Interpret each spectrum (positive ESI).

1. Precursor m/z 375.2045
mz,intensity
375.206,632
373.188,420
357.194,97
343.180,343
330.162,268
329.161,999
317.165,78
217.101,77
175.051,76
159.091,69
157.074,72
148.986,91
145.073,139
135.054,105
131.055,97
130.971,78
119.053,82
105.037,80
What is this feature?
Losses from the precursor: C2H6O to 329.161. Fragments with one fitting formula: 159.091 C10H11N2+. No confident formula. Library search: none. tR 2.5 min.

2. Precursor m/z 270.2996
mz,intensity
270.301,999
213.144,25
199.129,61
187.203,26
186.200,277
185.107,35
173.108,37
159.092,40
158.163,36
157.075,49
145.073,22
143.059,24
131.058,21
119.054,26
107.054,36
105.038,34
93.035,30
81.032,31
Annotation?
No confident formula. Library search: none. tR 5.0 min.

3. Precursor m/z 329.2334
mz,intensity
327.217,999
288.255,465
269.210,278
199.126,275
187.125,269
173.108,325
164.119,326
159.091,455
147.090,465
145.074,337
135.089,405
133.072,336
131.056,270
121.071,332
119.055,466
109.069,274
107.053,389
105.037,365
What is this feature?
Fragments with one fitting formula: 159.091 C10H11N2+. Commonly read as 159.091 (tryptophan immonium), though other structures fit. No confident formula. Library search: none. tR 5.2 min.

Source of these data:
Species: Sarcophyton glaucum
Instrument: maXis
Study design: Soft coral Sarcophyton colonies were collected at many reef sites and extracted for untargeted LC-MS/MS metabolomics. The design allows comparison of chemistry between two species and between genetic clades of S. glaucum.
Sample metadata: material: soft coral tissue, dried; genotype: clade F; method: C18 reverse phase, ESI positive, maXis; latitude and longitude as deposited: 7.08 N, 134.26 E; extract: dichloromethane-methanol (1:1)
Project: Sarcophyton coral samples from Palau
MassIVE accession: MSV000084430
